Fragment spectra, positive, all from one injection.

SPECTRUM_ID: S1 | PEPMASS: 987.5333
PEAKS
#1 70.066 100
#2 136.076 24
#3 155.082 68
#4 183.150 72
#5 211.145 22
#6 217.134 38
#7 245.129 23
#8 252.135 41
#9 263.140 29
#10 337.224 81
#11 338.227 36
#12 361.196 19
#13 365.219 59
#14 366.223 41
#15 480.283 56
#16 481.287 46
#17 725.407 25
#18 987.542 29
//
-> By mass alone: 155.082 C7H11N2O2+, 136.076 C8H10NO+. Possible markers: 136.076 (tyrosine immonium). No formula scored well. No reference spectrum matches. tR 10.4 min.

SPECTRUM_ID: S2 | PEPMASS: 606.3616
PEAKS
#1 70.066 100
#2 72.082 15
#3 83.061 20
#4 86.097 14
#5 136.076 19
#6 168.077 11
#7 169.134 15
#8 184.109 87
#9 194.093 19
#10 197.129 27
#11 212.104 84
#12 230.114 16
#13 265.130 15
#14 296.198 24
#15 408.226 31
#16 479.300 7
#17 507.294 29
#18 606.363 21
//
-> By mass alone: 169.134 C9H17N2O+, 168.077 C7H10N3O2+, 136.076 C8H10NO+, 83.061 C4H7N2+. Possible markers: 136.076 (tyrosine immonium). No formula scored well. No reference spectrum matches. tR 10.4 min.

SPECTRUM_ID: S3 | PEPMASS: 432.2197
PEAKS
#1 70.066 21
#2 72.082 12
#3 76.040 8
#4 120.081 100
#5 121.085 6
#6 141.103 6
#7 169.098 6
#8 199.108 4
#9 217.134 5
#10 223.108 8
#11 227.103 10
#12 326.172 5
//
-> By mass alone: 169.098 C8H13N2O2+, 141.103 C7H13N2O+, 120.081 C8H10N+. Possible markers: 120.081 (phenylalanine immonium). No formula scored well. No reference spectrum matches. tR 10.4 min.

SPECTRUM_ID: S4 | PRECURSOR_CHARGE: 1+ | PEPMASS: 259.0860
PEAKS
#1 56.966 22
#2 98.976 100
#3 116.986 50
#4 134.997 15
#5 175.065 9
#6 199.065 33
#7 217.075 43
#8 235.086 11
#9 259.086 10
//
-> Neutral losses: C2H2O to 217.075, C2H4O2 to 199.065. No formula scored well. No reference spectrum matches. tR 10.3 min.

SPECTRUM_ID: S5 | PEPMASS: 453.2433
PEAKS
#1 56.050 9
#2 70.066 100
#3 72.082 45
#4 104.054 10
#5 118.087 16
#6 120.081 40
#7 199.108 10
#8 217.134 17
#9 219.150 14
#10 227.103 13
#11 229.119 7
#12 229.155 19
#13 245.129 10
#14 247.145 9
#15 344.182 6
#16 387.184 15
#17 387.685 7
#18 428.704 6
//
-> By mass alone: 120.081 C8H10N+, 118.087 C5H12NO2+. Possible markers: 120.081 (phenylalanine immonium). No formula scored well. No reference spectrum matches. tR 10.2 min.

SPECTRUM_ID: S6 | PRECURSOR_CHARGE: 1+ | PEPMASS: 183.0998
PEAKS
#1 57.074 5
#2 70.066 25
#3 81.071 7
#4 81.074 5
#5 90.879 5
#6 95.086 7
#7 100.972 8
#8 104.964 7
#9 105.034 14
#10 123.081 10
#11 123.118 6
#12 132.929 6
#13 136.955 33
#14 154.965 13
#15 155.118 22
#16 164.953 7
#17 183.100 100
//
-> No formula scored well. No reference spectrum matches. tR 10.3 min.

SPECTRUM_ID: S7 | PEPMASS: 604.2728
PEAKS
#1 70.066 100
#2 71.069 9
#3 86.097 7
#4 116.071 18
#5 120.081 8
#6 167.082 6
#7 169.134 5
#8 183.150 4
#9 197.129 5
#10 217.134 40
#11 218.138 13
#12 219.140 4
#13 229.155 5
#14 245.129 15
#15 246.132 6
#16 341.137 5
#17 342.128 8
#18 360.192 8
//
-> Best ion formula, uncertain: C29H40N5O7S+. What was isolated is the M+2 isotope of that ion. (p = 0.65). tR 10.4 min.

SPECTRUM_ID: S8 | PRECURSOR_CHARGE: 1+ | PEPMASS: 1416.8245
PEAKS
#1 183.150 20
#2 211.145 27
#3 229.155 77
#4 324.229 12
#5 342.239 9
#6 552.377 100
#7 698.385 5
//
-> Best ion formula, uncertain: C70H110N15O16+. Another ion of the same compound would help confirm this. (p = 0.66). tR 10.1 min.
Peak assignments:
- 324.229 = C17H30N3O3+
- 229.155 = C11H21N2O3+
- 211.145 = C11H19N2O2+
- 183.150 = C10H19N2O+

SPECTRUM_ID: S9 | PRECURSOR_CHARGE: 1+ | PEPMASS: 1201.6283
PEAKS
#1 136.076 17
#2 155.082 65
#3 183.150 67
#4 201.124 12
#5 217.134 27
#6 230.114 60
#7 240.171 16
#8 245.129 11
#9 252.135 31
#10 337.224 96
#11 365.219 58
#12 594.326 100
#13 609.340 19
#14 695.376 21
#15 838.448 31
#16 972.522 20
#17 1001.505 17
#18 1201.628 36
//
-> By mass alone: 155.082 C7H11N2O2+, 136.076 C8H10NO+. Possible markers: 136.076 (tyrosine immonium). No formula scored well. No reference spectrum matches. tR 10.2 min.

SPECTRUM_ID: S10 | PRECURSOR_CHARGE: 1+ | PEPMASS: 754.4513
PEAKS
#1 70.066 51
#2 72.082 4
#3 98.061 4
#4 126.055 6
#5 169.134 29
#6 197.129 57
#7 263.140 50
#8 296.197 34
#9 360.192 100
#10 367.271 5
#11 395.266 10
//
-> C39H60N7O8+; most likely C39H59N7O8 as [M+H]+. No structure assigned. Class: Polypeptides. (p = 0.89). tR 10.2 min.
Structure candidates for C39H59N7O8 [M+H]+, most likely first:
- CC(C)C(N)C(=O)N1CCCC1C(=O)NC(C(=O)NC(C(=O)N1CCCC1C(=O)N1CCCC1C(=O)NC(Cc1ccccc1)C(=O)O)C(C)C)C(C)C (in silico) 0.12
- something else 0.88
Peak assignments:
- 360.192 = C19H26N3O4+
- 296.197 = C15H26N3O3+
- 263.140 = C14H19N2O3+
- 197.129 = C10H17N2O2+
- 169.134 = C9H17N2O+
- 126.055 = C6H8NO2+
- 98.061 = C5H8NO+
- 72.082 = C4H10N+
- 70.066 = C4H8N+

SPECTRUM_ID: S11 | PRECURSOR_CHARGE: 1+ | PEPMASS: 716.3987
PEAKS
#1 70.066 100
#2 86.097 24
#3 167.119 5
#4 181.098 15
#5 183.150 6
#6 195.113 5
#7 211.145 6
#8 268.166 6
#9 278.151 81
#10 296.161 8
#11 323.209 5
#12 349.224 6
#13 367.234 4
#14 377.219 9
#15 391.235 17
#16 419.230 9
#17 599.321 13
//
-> By mass alone: 167.119 C9H15N2O+, 86.097 C5H12N+. Possible markers: 86.097 (leucine or isoleucine immonium). No formula scored well. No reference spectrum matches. tR 10.1 min.

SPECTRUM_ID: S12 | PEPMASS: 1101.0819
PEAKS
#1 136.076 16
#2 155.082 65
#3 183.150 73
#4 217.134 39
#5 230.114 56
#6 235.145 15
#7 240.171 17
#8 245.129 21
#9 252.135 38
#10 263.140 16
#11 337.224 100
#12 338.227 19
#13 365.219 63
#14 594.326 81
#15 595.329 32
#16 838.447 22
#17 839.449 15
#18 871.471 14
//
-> By mass alone: 155.082 C7H11N2O2+, 136.076 C8H10NO+. Possible markers: 136.076 (tyrosine immonium). No formula scored well. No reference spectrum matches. tR 10.2 min.

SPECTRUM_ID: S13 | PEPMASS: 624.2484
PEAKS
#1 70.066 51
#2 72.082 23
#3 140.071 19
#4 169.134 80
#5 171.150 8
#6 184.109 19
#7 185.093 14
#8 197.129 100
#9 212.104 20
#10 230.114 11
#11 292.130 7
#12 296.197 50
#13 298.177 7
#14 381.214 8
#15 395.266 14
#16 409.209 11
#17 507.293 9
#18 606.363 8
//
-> C29H39N5NaO7S+; most likely C29H39N5O7S as [M+Na]+. No structure assigned. This scan alone may not settle the call. (p = 0.90). tR 10.4 min.
Structure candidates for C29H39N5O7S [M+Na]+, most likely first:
- CSCCC(NC(=O)C1CCC(=O)N1)C(=O)N1CCCC1C(=O)NC(Cc1ccccc1)C(=O)N1CCCC1C(=O)O (in silico) 0.15
- something else 0.85
Peak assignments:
- 409.209 = C19H29N4O6+
- 395.266 = C20H35N4O4+
- 381.214 = C18H29N4O5+
- 298.177 = C14H24N3O4+
- 296.197 = C15H26N3O3+
- 292.130 = C14H18N3O4+
- 230.114 = C9H16N3O4+
- 212.104 = C9H14N3O3+
- 197.129 = C10H17N2O2+
- 185.093 = C8H13N2O3+
- 184.109 = C8H14N3O2+
- 171.150 = C9H19N2O+
- 169.134 = C9H17N2O+
- 140.071 = C7H10NO2+
- 72.082 = C4H10N+
- 70.066 = C4H8N+

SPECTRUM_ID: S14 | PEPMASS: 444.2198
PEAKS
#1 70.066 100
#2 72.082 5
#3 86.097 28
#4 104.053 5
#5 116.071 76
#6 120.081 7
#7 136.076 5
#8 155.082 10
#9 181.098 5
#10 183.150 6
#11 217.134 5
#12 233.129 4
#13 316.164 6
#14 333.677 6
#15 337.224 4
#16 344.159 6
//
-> By mass alone: 155.082 C7H11N2O2+, 120.081 C8H10N+, 116.071 C5H10NO2+, 86.097 C5H12N+. Possible markers: 86.097 (leucine or isoleucine immonium). No formula scored well. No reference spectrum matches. tR 10.1 min.

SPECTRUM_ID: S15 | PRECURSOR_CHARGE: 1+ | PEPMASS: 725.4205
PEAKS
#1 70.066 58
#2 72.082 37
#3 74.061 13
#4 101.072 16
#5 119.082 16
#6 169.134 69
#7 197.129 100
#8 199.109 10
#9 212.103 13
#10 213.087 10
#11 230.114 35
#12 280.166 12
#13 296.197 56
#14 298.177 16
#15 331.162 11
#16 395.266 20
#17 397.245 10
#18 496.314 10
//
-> C33H57N8O10+; most likely C33H56N8O10 as [M+H]+. No structure assigned. Class: Carboxylic acids and derivatives. (p = 0.80). tR 10.4 min.
Peak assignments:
- 331.162 = C13H23N4O6+
- 298.177 = C14H24N3O4+
- 296.197 = C15H26N3O3+
- 280.166 = C14H22N3O3+
- 230.114 = C9H16N3O4+
- 213.087 = C9H13N2O4+
- 212.103 = C9H14N3O3+
- 199.109 = C9H15N2O3+
- 197.129 = C10H17N2O2+
- 169.134 = C9H17N2O+
- 119.082 = C4H11N2O2+
- 101.072 = C4H9N2O+
- 74.061 = C3H8NO+
- 72.082 = C4H10N+
- 70.066 = C4H8N+

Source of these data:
Organism: Pseudomonas vranovensis
Acquired on: Q Exactive
Preparation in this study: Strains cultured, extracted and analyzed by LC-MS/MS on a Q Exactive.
Sample: strain: T-26
Study: Tiny Earth JGI strains Batch 1
Tags: Tiny Earth, JGI, Antibiotic Discovery
